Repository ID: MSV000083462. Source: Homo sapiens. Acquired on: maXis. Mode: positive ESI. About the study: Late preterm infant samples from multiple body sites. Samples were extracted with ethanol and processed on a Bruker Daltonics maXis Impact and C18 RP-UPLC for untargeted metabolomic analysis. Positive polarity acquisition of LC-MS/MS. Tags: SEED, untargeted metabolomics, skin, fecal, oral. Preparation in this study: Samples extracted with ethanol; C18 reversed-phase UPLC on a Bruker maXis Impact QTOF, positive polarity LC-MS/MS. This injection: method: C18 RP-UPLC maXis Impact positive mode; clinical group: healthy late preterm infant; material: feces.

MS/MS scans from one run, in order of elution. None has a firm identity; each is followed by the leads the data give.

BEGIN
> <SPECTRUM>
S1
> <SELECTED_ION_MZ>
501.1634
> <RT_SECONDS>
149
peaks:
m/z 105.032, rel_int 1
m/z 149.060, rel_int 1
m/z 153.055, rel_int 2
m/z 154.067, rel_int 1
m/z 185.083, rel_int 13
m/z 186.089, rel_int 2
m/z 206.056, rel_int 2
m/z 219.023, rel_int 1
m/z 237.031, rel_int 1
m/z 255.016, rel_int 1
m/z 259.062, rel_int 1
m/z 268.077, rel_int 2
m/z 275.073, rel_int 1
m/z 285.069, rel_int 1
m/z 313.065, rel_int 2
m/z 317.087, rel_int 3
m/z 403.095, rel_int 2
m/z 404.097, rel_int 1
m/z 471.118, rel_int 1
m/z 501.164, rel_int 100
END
[M+Na]+ of C20H30O13; a weak lead is Kelampayoside A, COc1cc(OC2OC(COC3OCC(O)(CO)C3O)C(O)C(O)C2O)cc(OC)c1OC or something close to it. This scan alone may not settle the call.
Assigned peaks: 149.060 C9H9O2+; 153.055 C8H9O3+; 185.083 C9H13O4+; 255.016 C10H7O8+; 259.062 C14H11O5+; 501.164 C20H30NaO13+ precursor

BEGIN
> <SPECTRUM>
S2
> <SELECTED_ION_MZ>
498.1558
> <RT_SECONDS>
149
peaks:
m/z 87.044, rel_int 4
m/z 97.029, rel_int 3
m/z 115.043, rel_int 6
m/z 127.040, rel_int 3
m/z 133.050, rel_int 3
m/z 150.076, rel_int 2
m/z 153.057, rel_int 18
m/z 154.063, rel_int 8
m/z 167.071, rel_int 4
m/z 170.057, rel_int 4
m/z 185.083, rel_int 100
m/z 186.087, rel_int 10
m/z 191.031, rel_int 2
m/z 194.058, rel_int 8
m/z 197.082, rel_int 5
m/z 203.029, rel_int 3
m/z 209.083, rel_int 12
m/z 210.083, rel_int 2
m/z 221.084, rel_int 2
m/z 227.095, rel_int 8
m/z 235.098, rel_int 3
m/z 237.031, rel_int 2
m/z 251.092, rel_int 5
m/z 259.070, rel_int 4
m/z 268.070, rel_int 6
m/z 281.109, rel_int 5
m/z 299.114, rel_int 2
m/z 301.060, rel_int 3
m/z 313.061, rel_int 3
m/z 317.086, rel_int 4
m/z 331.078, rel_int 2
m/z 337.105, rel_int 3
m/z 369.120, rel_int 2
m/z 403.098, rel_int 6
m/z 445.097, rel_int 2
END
Ion formula probably C19H29N3NaO9S+. Another ion of the same compound would help confirm this.
Assigned peaks: 185.083 C9H13O4+; 197.082 C10H13O4+

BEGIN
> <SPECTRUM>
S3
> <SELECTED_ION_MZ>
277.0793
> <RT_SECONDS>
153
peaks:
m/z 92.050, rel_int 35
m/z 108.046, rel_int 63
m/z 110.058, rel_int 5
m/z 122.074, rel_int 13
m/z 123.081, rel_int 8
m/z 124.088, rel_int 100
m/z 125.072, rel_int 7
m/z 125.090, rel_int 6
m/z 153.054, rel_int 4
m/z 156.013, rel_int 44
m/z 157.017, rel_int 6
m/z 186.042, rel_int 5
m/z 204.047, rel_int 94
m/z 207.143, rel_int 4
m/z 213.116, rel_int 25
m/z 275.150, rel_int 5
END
Formula candidates: C11H12F3N2O3+ (score 0.08, explains 87%). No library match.

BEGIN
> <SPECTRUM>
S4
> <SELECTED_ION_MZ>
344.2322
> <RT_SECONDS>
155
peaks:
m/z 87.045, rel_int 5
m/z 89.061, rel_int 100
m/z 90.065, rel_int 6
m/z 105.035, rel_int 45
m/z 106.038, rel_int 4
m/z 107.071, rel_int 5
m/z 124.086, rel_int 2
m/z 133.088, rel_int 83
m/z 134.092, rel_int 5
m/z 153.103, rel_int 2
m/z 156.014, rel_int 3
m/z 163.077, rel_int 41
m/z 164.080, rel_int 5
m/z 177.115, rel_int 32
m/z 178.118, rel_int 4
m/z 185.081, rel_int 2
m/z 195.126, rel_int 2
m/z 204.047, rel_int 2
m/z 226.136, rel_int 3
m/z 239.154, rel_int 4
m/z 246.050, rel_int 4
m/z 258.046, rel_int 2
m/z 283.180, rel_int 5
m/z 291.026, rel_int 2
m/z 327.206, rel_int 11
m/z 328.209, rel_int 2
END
Ion formula probably C14H34NO8+. Class: Organooxygen compounds. This scan alone may not settle the call.
Assigned peaks: 87.045 C4H7O2+; 89.061 C4H9O2+; 105.035 C7H5O+; 107.071 C4H11O3+; 133.088 C6H13O3+; 163.077 C10H11O2+

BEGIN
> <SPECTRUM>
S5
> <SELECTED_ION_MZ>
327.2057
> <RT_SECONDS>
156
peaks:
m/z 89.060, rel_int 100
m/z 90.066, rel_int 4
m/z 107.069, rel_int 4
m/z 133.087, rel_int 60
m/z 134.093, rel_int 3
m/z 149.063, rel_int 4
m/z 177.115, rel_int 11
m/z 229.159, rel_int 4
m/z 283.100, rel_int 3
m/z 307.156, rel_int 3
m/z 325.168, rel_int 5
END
[M+H]+ of C14H30O8, probably heptaethylene glycol, OCCOCCOCCOCCOCCOCCOCCO. This scan alone may not settle the call.
Assigned peaks: 89.060 C4H9O2+; 133.087 C6H13O3+
Candidates for C14H30O8 [M+H]+, with the chance of each: heptaethylene glycol, OCCOCCOCCOCCOCCOCCOCCO, p=0.86; other, p=0.14

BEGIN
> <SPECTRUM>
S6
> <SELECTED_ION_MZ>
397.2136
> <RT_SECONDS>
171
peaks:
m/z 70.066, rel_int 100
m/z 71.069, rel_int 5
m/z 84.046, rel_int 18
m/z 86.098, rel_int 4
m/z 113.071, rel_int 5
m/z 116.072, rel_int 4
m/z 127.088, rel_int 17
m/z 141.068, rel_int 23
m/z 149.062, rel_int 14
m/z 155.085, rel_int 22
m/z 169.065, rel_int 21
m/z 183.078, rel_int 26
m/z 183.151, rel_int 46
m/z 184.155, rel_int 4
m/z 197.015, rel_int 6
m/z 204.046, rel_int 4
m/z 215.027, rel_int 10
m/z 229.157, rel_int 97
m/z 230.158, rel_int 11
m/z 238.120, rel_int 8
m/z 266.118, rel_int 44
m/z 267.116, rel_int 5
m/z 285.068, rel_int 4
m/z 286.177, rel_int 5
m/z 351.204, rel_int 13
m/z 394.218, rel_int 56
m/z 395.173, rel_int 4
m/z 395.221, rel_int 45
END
Ion C18H29N4O6+, likely [M+H]+ of C18H28N4O6; structure open. This scan alone may not settle the call.
Assigned peaks: 70.066 C4H8N+; 84.046 C4H6NO+; 86.098 C5H12N+; 113.071 C5H9N2O+; 127.088 C6H11N2O+; 141.068 C6H9N2O2+; 155.085 C12H11+; 169.065 C12H9O+; 183.078 C8H11N2O3+; 183.151 C10H19N2O+; 238.120 C11H16N3O3+; 266.118 C17H16NO2+; 267.116 C16H15N2O2+; 286.177 C13H24N3O4+; 351.204 C17H27N4O4+ (loss of CH2O2)
Candidates for C18H28N4O6 [M+H]+, with the chance of each: CCC(C)C(NC(=O)C1CCCN1C(=O)CNC(=O)C1CCC(=O)N1)C(=O)O (in silico), p=0.07; CC(C)CC(NC(=O)C1CCCN1C(=O)CNC(=O)C1CCC(=O)N1)C(=O)O (in silico), p=0.03; other, p=0.90

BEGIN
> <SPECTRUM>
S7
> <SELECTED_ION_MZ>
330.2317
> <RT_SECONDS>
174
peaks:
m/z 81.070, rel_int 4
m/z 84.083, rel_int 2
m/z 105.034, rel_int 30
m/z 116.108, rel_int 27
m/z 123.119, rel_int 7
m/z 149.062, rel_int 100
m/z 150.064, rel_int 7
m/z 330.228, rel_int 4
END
Small ions: 123.119 C9H15+. Formula candidates: C16H33N3O2P+ (score 0.19, explains 82%); C17H32NO5+ (score 0.10, explains 79%). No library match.

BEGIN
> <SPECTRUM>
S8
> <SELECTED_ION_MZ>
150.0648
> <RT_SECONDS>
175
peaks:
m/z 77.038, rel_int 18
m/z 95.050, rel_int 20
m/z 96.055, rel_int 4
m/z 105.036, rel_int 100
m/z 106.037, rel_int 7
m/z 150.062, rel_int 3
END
Ion formula probably C7H8N3O+. This scan alone may not settle the call. Some main peaks are unassigned, so the spectrum may be mixed.
